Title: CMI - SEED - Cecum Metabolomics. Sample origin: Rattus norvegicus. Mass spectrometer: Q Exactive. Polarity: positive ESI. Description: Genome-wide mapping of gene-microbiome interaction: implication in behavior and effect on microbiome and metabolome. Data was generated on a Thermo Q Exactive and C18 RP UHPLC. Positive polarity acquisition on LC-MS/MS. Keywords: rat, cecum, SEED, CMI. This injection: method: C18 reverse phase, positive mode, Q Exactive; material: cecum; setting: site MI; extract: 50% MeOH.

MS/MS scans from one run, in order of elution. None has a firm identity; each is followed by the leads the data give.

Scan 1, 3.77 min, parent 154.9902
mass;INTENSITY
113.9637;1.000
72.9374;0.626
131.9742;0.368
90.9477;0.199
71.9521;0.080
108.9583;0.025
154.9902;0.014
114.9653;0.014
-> Likely inorganic or metal-containing ion.

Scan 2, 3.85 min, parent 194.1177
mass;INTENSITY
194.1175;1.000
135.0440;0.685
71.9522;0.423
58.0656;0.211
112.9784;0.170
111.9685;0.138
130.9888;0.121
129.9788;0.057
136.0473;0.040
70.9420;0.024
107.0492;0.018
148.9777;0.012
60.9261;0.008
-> Ion C11H16NO2+, likely [M]+ of C11H16NO2; structure open.
Peaks: 58.0656 C3H8N+ | 135.0440 C8H7O2+ (C3H9N lost) | 194.1175 C11H16NO2+ (precursor)
Possible structures for C11H16NO2 [M]+ (probability): 0.48 (4-carboxyphenyl)methyl-trimethylazanium, C[N+](C)(C)Cc1ccc(C(=O)O)cc1 | 0.03 (3-carboxyphenyl)methyl-trimethylazanium, C[N+](C)(C)Cc1cccc(C(=O)O)c1 | 0.49 not listed

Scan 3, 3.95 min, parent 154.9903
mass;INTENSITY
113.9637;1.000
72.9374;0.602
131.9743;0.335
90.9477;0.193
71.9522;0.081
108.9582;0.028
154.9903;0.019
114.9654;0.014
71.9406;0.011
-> Likely inorganic or metal-containing ion.

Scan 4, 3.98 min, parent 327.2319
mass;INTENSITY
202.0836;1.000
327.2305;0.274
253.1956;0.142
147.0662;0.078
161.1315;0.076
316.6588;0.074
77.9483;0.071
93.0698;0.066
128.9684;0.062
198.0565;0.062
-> Composition C22H31O2+; not identified further. A better scan would help confirm this.

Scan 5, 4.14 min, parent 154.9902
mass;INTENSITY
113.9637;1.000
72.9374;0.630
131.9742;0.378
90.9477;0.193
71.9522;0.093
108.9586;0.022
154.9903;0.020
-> Likely inorganic or metal-containing ion.

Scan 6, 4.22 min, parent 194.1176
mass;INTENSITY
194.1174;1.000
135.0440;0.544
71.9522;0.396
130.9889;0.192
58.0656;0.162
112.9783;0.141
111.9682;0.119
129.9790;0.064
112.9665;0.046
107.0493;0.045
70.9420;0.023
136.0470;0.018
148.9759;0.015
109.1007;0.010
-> Ion C11H16NO2+, likely [M]+ of C11H16NO2; structure open.

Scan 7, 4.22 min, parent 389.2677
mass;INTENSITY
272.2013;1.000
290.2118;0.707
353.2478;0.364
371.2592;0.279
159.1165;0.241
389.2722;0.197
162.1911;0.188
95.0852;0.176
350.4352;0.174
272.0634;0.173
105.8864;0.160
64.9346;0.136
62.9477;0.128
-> Composition C24H37O4+; not identified further. A better scan would help confirm this. Some main peaks are unassigned, so the spectrum may be mixed.

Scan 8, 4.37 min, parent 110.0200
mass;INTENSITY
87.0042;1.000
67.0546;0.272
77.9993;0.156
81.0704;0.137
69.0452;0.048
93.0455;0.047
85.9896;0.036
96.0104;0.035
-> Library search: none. No confident formula.

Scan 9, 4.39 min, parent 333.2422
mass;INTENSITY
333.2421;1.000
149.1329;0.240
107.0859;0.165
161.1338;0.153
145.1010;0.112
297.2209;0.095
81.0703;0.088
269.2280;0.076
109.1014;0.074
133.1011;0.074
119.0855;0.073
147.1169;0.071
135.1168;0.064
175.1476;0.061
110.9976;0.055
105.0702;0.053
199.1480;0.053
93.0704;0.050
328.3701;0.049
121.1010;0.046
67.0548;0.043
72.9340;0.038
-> Ion C21H33O3+, likely [M+H]+ of C21H32O3; structure open. Class: Steroids and steroid derivatives.
Peaks: 67.0548 C5H7+ | 81.0703 C6H9+ | 93.0704 C7H9+ | 105.0702 C8H9+ | 107.0859 C8H11+ | 109.1014 C8H13+ | 119.0855 C9H11+ | 121.1010 C9H13+ | 133.1011 C10H13+ | 135.1168 C10H15+ | 145.1010 C11H13+ | 147.1169 C11H15+ | 149.1329 C11H17+ | 175.1476 C13H19+ | 199.1480 C15H19+ | 297.2209 C21H29O+ (2 H2O lost) | 333.2421 C21H33O3+ (precursor)
Possible structures for C21H32O3 [M+H]+ (probability): 0.30 Alfaxalone, CC(=O)C1CCC2C3CCC4CC(O)CCC4(C)C3C(=O)CC12C | 0.14 5beta-dihydrodeoxycorticosterone, CC12CCC(=O)CC1CCC1C2CCC2(C)C(C(=O)CO)CCC12 | 0.09 CC1OC(=O)C23CCC4C(CCC5CC(O)CCC54C)C2CCC13 | 0.04 CC12CCCCC1CCC1C2CCC2(C=O)C(C(=O)CO)CCC12 | 0.03 CC12CCC(O)CC1CCC1C2CCC2(C)C3CC(=O)OC3CC12 | 0.40 not listed

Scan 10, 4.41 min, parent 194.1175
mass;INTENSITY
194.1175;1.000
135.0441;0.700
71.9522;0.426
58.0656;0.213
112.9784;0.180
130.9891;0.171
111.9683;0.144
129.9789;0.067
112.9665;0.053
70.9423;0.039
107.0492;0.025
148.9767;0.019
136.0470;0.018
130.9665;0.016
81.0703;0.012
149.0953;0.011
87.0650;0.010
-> Ion C11H16NO2+, likely [M]+ of C11H16NO2; structure open.

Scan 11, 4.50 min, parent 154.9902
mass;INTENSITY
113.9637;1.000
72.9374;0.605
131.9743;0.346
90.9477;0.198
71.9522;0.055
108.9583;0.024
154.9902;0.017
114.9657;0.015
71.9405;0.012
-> Likely inorganic or metal-containing ion.

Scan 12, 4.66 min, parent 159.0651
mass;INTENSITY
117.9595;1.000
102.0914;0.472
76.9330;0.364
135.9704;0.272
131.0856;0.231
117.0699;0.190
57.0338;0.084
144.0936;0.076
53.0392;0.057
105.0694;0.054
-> Likely inorganic or metal-containing ion. A better scan would help confirm this.

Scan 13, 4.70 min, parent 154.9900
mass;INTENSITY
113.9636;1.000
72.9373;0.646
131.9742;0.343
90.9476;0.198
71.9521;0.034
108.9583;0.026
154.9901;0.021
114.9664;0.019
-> Likely inorganic or metal-containing ion.

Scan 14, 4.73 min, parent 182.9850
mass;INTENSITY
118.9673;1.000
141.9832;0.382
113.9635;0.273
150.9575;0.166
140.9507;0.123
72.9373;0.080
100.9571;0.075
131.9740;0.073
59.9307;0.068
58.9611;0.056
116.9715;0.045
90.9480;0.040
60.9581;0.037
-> Likely inorganic or metal-containing ion.

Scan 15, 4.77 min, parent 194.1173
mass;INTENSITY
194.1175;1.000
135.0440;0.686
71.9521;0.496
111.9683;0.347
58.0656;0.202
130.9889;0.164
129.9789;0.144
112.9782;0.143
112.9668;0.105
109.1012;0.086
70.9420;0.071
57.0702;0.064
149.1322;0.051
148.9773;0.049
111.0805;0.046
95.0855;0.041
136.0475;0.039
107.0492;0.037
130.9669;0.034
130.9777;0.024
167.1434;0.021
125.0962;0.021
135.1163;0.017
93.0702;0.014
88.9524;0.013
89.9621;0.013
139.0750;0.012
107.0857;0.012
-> Ion C11H16NO2+, likely [M]+ of C11H16NO2; structure open.

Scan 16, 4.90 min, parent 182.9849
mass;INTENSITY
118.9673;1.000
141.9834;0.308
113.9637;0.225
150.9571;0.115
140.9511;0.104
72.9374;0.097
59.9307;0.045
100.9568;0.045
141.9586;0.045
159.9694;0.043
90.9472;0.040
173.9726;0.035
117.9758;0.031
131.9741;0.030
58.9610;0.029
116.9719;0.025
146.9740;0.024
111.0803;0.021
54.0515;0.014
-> Likely inorganic or metal-containing ion.

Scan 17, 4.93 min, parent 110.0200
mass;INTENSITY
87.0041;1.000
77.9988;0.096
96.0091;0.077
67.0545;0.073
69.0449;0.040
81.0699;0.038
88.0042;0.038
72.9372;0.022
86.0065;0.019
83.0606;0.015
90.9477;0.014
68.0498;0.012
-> Probably not a sample metabolite as such: magnesium adduct ion, MgC2H4N3O+. A better scan would help confirm this.

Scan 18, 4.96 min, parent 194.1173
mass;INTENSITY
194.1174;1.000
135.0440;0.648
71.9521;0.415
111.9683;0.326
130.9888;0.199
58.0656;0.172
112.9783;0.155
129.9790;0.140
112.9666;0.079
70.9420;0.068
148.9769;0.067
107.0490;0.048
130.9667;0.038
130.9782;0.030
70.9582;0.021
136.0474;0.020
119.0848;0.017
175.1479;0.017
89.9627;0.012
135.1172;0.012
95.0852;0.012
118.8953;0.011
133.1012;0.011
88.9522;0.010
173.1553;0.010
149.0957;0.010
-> Ion C11H16NO2+, likely [M]+ of C11H16NO2; structure open.

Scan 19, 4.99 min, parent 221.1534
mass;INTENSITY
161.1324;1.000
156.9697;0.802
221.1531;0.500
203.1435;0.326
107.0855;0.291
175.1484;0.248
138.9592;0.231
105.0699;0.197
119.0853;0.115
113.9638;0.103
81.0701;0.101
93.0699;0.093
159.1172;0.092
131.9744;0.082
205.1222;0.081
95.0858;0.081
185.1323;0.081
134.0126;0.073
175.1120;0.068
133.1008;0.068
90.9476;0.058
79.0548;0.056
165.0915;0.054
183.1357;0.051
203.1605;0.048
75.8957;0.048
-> Ion C14H21O2+, likely [M+H]+ of C14H20O2; structure open.
Peaks: 79.0548 C6H7+ | 81.0701 C6H9+ | 93.0699 C7H9+ | 95.0858 C7H11+ | 105.0699 C8H9+ | 107.0855 C8H11+ | 119.0853 C9H11+ | 133.1008 C10H13+ (C4H8O2 lost) | 159.1172 C12H15+ (C2H6O2 lost) | 161.1324 C12H17+ (C2H4O2 lost) | 165.0915 C10H13O2+ (C4H8 lost) | 175.1120 C12H15O+ (C2H6O lost) | 175.1484 C13H19+ (CH2O2 lost) | 185.1323 C14H17+ (2 H2O lost) | 203.1435 C14H19O+ (H2O lost) | 205.1222 C13H17O2+ (CH4 lost) | 221.1531 C14H21O2+ (precursor)
Possible structures for C14H20O2 [M+H]+ (probability): 0.10 C=C1CCCC2(C)CC3OC(=O)CC3CC12 | 0.90 not listed
